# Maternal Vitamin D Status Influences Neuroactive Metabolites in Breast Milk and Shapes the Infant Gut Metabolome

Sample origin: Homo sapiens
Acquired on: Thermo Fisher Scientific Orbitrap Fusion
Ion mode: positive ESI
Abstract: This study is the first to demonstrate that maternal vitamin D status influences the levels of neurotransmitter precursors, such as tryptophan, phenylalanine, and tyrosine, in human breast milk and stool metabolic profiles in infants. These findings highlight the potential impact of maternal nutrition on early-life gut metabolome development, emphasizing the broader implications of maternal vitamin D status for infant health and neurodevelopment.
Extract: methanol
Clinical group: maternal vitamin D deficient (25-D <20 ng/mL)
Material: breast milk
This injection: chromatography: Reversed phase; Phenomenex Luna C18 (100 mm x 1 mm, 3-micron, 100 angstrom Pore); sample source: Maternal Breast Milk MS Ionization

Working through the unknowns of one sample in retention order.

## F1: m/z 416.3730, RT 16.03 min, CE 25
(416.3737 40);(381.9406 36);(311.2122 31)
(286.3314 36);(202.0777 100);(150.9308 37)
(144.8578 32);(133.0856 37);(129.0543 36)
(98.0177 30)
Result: Tentative composition C24H50NO4+.

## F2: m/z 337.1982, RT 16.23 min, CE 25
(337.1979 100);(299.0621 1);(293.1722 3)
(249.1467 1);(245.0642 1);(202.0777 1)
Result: Tentative composition C17H30NaO5+.
Peak formulas, by exact mass: 249.1467: C13H22NaO3+ (C4H8O2 lost); 293.1722: C15H26NaO4+ (C2H4O lost); 337.1979: C17H30NaO5+ precursor

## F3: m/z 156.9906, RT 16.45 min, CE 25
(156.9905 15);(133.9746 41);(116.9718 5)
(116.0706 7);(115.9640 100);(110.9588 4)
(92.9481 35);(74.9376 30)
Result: Reads as inorganic or metal-containing ion.

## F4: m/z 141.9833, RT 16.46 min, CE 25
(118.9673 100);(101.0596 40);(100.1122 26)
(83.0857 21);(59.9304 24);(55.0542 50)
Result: No formula scored well. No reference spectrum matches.

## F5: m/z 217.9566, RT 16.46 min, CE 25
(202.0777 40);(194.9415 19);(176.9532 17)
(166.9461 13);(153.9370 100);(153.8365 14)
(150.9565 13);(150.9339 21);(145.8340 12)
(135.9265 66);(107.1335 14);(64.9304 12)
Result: Reads as inorganic or metal-containing ion.

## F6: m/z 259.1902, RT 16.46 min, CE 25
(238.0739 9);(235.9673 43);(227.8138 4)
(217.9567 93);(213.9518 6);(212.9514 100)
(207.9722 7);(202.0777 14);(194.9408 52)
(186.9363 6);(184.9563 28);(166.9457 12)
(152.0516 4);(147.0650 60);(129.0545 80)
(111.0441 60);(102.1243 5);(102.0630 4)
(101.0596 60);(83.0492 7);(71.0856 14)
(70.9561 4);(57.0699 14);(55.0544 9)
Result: Likely formula C14H26O4 ([M+H]+, ion C14H27O4+). Much of the strong signal is not assigned to this ion.

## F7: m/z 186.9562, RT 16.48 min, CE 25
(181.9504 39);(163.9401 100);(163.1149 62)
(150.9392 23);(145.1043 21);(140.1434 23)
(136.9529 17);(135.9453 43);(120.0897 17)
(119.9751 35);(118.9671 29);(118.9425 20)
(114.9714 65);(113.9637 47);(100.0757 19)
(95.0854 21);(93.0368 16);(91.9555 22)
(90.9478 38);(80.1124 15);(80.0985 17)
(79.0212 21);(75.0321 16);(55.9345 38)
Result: Reads as inorganic or metal-containing ion.

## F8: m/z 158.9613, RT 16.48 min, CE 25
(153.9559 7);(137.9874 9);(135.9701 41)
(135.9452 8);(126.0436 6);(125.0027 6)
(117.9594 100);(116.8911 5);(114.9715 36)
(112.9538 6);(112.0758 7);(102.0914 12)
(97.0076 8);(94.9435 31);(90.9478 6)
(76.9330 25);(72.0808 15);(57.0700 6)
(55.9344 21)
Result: Reads as inorganic or metal-containing ion.

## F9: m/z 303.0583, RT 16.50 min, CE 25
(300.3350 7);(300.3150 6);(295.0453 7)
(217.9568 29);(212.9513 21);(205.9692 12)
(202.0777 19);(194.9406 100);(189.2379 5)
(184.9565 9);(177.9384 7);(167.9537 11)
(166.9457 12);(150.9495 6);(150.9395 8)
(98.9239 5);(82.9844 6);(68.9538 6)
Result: Reads as inorganic or metal-containing ion.

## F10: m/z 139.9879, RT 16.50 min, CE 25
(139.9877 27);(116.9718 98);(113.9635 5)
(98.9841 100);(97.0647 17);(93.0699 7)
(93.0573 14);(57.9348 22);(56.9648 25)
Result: Reads as inorganic or metal-containing ion. This scan alone may not settle the call.

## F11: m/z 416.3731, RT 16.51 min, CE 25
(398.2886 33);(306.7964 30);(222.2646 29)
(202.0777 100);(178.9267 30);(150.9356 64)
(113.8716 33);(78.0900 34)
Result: Tentative composition C24H50NO4+. Much of the strong signal is not assigned to this ion.

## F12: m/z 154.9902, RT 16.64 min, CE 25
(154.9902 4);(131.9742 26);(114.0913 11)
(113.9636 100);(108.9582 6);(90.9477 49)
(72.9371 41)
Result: Reads as inorganic or metal-containing ion.

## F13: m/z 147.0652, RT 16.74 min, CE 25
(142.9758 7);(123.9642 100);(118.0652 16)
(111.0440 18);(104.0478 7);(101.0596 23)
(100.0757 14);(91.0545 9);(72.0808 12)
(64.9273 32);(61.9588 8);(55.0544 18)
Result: Ion formula C6H11O4+; adduct and structure open. Possibly formed in the source. Much of the strong signal is not assigned to this ion.

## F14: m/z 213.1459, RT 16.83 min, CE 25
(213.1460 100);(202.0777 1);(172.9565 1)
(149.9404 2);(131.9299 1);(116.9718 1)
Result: Reads as inorganic or metal-containing ion. This scan alone may not settle the call.

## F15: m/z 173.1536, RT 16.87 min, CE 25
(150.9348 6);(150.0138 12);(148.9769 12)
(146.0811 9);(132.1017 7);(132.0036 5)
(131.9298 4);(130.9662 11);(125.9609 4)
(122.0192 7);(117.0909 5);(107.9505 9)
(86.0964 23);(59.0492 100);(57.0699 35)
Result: Fragments with one fitting formula: 59.0492 C3H7O+, 57.0699 C4H9+. No formula scored well. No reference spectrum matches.
